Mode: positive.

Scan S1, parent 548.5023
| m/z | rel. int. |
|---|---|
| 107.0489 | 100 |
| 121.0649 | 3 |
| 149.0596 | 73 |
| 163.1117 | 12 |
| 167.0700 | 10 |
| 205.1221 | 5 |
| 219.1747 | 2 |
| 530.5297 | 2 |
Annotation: Likely Irganox 1076, CCCCCCCCCCCCCCCCCCOC(=O)CCc1cc(C(C)(C)C)c(O)c(C(C)(C)C)c1 or a close isomer (C35H62O3, [M+NH4]+). Elutes at 23.2 min.
Fragment ions: 107.0489 = C7H7O+ | 149.0596 = C9H9O2+ | 163.1117 = C11H15O+ | 167.0700 = C9H11O3+ | 205.1221 = C13H17O2+
Possible structures for C35H62O3 [M+NH4]+ (probability): 0.81 Irganox 1076, CCCCCCCCCCCCCCCCCCOC(=O)CCc1cc(C(C)(C)C)c(O)c(C(C)(C)C)c1 | 0.19 not listed

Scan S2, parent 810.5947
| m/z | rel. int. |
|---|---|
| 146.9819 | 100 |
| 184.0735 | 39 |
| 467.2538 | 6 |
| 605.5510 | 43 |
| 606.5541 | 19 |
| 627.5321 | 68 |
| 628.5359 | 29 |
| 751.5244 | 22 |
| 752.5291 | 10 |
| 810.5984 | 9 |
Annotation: The ion is C44H86NNaO8P+. This scan alone may not settle the call. Elutes at 21.9 min.
Fragment ions: 146.9819 = C2H5NaO4P+ | 467.2538 = C23H41NaO6P+ | 605.5510 = C39H73O4+ | 751.5244 = C41H77NaO8P+ | 810.5984 = precursor

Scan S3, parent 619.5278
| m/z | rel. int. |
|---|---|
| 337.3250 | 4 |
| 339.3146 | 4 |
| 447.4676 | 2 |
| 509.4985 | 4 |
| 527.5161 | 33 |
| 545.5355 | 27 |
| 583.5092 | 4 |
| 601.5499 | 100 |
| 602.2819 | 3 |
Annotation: Best ion formula, uncertain: C39H71O5+. This scan alone may not settle the call. Some main peaks are unassigned, so the spectrum may be mixed. Elutes at 22.4 min.

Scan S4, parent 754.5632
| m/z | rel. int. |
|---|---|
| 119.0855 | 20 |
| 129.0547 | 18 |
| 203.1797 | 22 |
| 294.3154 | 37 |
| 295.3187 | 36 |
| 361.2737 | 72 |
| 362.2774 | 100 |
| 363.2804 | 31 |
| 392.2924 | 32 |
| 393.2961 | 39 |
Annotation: Small ions: 129.0547 C6H9O3+, 119.0855 C9H11+. Elutes at 21.7 min.

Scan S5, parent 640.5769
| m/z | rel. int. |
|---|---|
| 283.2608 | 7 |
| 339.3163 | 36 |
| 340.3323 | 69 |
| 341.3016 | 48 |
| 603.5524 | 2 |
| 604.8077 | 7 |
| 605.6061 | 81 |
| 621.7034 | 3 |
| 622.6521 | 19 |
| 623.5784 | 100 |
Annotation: Best ion formula, uncertain: C39H76NO5+. The selected precursor is its M+2 isotope peak. Elutes at 23.3 min.

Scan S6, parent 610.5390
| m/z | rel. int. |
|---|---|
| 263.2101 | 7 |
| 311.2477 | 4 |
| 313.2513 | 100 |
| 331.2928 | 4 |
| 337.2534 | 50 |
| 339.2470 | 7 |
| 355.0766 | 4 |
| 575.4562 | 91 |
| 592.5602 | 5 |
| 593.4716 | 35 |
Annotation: The ion is C37H72NO5+. This scan alone may not settle the call. Some main peaks are unassigned, so the spectrum may be mixed. Elutes at 22.3 min.

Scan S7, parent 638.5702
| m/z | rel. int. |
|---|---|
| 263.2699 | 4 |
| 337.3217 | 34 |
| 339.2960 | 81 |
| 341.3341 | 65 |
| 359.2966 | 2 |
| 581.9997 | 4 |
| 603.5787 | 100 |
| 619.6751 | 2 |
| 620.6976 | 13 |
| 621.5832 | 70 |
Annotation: Best ion formula, uncertain: C39H76NO5+. Some main peaks are unassigned, so the spectrum may be mixed. Elutes at 23.3 min.

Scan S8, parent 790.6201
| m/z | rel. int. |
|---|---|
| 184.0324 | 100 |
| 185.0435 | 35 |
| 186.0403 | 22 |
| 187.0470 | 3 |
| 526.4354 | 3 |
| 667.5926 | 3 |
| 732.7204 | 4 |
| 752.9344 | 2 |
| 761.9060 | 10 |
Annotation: Best ion formula, uncertain: C44H87NO8P+. The selected precursor is its M+2 isotope peak. Elutes at 22.0 min.

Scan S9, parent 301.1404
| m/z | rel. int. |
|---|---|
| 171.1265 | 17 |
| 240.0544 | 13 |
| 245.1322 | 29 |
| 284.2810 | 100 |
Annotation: Best ion formula, uncertain: C16H22NaO4+. Elutes at 22.7 min.

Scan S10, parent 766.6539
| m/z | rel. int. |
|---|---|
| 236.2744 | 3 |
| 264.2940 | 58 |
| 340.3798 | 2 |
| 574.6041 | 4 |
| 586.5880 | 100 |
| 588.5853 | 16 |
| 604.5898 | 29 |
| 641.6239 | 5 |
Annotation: Best ion formula, uncertain: C46H88NO7+. Elutes at 23.4 min.

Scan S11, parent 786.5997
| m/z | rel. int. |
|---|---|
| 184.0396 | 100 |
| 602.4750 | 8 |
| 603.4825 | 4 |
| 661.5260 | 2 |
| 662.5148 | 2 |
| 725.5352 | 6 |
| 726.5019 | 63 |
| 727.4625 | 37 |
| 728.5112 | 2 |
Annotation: Best ion formula, uncertain: C44H85NO8P+. Class: Glycerophospholipids. Elutes at 21.7 min.
Fragment ions: 184.0396 = C11H6NO2+

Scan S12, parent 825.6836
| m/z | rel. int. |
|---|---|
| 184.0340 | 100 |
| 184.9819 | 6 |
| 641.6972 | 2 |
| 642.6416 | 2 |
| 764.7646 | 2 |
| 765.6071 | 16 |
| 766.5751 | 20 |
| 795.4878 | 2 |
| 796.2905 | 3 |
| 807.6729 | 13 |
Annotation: The ion is C48H94N2O6P+. This scan alone may not settle the call. Some main peaks are unassigned, so the spectrum may be mixed. Elutes at 22.4 min.

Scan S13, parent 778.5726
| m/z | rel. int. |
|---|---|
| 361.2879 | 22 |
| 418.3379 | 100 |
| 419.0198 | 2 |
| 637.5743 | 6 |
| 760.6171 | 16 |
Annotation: The ion is C45H81NO7P+. This scan alone may not settle the call. Elutes at 21.7 min.

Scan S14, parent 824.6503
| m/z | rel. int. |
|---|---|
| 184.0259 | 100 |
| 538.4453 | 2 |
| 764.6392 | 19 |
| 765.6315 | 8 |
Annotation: Best ion formula, uncertain: C48H91NO7P+. This scan alone may not settle the call. Some main peaks are unassigned, so the spectrum may be mixed. Elutes at 22.8 min.

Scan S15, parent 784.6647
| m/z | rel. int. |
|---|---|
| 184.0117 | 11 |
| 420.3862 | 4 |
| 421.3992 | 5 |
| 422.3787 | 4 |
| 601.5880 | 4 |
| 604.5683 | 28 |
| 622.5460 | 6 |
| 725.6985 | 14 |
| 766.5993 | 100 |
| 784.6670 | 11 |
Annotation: Best ion formula, uncertain: C46H90NO8+. This scan alone may not settle the call. Some main peaks are unassigned, so the spectrum may be mixed. Elutes at 23.4 min.

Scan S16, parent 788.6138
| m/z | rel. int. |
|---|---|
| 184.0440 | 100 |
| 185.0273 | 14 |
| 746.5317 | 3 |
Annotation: Best ion formula, uncertain: C44H87NO8P+. Elutes at 22.2 min.

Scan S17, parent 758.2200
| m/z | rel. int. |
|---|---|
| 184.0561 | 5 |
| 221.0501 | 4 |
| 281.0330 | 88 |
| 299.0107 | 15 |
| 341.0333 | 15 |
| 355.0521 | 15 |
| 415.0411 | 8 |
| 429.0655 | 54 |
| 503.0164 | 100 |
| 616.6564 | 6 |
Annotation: Likely siloxane background ion. This scan alone may not settle the call. Elutes at 22.6 min.

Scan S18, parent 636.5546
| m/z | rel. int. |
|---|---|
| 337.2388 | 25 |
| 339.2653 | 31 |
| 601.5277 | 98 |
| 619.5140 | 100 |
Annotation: Best ion formula, uncertain: C39H74NO5+. Elutes at 22.5 min.

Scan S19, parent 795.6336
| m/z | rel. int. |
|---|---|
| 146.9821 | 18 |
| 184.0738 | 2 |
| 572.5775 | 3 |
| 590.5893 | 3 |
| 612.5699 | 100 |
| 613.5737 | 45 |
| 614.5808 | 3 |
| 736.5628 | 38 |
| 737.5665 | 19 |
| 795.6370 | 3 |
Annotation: Likely formula C44H89N2O6P ([M+Na]+, ion C44H89N2NaO6P+). Elutes at 22.5 min.
Fragment ions: 146.9821 = C2H5NaO4P+ | 736.5628 = C41H80NNaO6P+ | 795.6370 = precursor

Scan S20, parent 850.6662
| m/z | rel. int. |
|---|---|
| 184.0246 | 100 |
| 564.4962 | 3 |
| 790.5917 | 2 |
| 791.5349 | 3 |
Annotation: The ion is C50H93NO7P+. This scan alone may not settle the call. Elutes at 22.7 min.

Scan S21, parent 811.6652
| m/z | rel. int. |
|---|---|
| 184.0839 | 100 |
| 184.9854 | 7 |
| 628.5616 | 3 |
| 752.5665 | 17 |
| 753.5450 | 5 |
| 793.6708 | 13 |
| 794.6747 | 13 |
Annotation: Likely formula C47H91N2O6P ([M+H]+, ion C47H92N2O6P+). This scan alone may not settle the call. Elutes at 22.0 min.
Fragment ions: 184.0839 = C8H12N2O3+•

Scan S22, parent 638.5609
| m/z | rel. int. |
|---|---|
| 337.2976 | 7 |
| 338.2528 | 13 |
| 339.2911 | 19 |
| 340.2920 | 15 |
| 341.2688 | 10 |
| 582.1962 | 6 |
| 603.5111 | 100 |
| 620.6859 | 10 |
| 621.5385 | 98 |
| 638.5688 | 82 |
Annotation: Best ion formula, uncertain: C39H74NO5+. The selected precursor is its M+2 isotope peak. Elutes at 22.4 min.

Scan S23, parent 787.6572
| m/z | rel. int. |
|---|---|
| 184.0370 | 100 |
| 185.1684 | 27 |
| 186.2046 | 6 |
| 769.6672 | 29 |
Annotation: Best ion formula, uncertain: C45H90N2O6P+. The selected precursor is its M+2 isotope peak. Elutes at 21.8 min.

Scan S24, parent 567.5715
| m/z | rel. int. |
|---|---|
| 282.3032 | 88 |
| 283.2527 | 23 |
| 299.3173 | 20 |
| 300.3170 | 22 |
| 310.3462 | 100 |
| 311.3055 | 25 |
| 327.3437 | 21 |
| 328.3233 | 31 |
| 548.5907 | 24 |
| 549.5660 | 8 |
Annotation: Best ion formula, uncertain: C36H73N2O2+. The selected precursor is its M+2 isotope peak. Elutes at 22.8 min.

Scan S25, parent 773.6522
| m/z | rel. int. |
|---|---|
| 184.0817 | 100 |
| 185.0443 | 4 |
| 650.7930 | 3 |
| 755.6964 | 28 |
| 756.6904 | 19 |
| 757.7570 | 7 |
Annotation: Best ion formula, uncertain: C44H90N2O6P+. Elutes at 22.5 min.

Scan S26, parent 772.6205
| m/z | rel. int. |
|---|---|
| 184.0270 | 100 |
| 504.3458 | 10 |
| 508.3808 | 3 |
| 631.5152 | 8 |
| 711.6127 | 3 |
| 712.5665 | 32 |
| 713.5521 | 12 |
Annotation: Best ion formula, uncertain: C44H87NO7P+. This scan alone may not settle the call. Elutes at 22.6 min.

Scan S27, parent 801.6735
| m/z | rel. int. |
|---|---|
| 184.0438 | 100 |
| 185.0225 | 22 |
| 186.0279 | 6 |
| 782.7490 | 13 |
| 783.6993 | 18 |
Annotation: A weak lead: SM 41:2;O2, C46H91N2O6P, [M+H]+. The selected precursor is its M+2 isotope peak. Elutes at 22.7 min.

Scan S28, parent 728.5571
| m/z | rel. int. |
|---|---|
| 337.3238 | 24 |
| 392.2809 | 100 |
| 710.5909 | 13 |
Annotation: Best ion formula, uncertain: C41H79NO7P+. This scan alone may not settle the call. Elutes at 21.9 min.
Fragment ions: 392.2809 = C23H38NO4+

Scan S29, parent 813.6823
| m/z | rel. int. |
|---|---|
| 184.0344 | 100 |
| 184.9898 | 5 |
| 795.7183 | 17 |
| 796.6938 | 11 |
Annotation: Best ion formula, uncertain: C47H94N2O6P+. This scan alone may not settle the call. Some main peaks are unassigned, so the spectrum may be mixed. Elutes at 23.0 min.

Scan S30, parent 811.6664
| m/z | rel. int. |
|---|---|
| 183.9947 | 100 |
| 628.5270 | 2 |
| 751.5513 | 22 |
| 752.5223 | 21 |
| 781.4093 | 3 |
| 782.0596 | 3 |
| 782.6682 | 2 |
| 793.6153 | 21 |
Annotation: Probably SM 42:3;O2, C47H91N2O6P, as [M+H]+. This scan alone may not settle the call. Elutes at 22.4 min.

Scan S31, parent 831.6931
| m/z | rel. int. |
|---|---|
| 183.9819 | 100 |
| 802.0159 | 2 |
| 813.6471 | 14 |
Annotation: Best ion formula, uncertain: C47H96N2O7P+. This scan alone may not settle the call. Some main peaks are unassigned, so the spectrum may be mixed. Elutes at 22.4 min.

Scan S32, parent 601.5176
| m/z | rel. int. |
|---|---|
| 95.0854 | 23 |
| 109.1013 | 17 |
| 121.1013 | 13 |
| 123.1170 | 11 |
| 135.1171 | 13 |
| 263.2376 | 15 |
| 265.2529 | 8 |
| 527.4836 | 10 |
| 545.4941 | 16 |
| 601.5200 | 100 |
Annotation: Best ion formula, uncertain: C39H69O4+. Elutes at 22.3 min.
Fragment ions: 95.0854 = C7H11+ | 109.1013 = C8H13+ | 121.1013 = C9H13+ | 123.1170 = C9H15+ | 135.1171 = C10H15+ | 263.2376 = C18H31O+ | 265.2529 = C18H33O+ | 527.4836 = C36H63O2+ | 545.4941 = C36H65O3+ | 601.5200 = precursor

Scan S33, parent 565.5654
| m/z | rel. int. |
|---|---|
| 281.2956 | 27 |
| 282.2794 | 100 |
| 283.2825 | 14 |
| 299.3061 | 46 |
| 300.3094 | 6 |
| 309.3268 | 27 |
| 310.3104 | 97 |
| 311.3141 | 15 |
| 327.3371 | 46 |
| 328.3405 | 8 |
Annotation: Likely N-[2-(hexadecanoylamino)ethyl]octadecanamide, CCCCCCCCCCCCCCCCCC(=O)NCCNC(=O)CCCCCCCCCCCCCCC or a close isomer (C36H72N2O2, [M+H]+). Class: Fatty Acyls. Elutes at 22.6 min.
Fragment ions: 281.2956 = C18H37N2+ | 282.2794 = C18H36NO+ | 299.3061 = C18H39N2O+ | 309.3268 = C20H41N2+ | 310.3104 = C20H40NO+ | 327.3371 = C20H43N2O+
Possible structures for C36H72N2O2 [M+H]+ (probability): 0.73 N-[2-(hexadecanoylamino)ethyl]octadecanamide, CCCCCCCCCCCCCCCCCC(=O)NCCNC(=O)CCCCCCCCCCCCCCC | 0.27 not listed

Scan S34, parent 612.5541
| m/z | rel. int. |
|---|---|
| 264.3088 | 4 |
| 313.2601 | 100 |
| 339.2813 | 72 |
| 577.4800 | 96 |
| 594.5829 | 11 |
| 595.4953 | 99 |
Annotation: Best ion formula, uncertain: C37H74NO5+. This scan alone may not settle the call. Some main peaks are unassigned, so the spectrum may be mixed. Elutes at 23.1 min.

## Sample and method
Species: Homo sapiens
Preparation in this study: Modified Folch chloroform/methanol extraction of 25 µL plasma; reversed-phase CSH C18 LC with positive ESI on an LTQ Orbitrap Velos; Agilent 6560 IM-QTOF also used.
Sample: method: LC-MS positive mode, Orbitrap Velos, CSH column; extract: modified Folch chloroform/methanol; material: plasma
Dataset: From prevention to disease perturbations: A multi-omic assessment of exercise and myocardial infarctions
